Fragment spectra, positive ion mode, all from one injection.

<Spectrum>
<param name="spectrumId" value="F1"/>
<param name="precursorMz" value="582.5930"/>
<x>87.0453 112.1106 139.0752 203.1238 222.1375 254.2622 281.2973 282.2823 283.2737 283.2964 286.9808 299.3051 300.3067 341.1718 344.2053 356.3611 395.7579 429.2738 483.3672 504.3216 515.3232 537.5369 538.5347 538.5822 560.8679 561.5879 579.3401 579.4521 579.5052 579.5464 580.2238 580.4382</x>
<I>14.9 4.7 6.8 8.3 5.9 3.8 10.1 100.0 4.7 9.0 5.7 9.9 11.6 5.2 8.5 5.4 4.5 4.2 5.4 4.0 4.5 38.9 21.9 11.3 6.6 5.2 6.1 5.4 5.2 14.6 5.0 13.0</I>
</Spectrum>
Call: Best ion formula, uncertain: C36H76N3O2+. This scan alone may not settle the call. Retention 629 s.

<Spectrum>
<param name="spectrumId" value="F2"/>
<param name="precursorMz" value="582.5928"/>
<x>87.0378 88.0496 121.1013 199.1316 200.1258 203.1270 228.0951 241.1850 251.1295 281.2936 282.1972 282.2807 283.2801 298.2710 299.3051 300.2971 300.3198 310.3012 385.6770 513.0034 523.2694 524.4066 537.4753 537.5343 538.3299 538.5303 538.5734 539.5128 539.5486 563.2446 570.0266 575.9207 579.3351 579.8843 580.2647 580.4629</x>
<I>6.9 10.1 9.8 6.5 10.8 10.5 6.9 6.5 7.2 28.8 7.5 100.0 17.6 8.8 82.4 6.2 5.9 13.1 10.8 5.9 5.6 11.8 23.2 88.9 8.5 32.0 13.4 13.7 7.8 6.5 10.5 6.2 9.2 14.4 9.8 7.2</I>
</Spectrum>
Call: Best ion formula, uncertain: C36H76N3O2+. This scan alone may not settle the call. Retention 629 s.

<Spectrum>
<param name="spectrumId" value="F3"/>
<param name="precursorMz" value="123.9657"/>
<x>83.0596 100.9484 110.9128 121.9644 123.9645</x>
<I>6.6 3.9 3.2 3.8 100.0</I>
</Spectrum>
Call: Likely inorganic or metal-containing ion. This scan alone may not settle the call. Estimated probability 0.63. Retention 630 s.

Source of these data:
Organism: Homo sapiens
Mass spectrometer: maXis impact HD
Sample: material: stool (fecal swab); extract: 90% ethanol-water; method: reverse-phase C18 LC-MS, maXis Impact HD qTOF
Title: American Gut Phase 1 - Metabolomics
Accession: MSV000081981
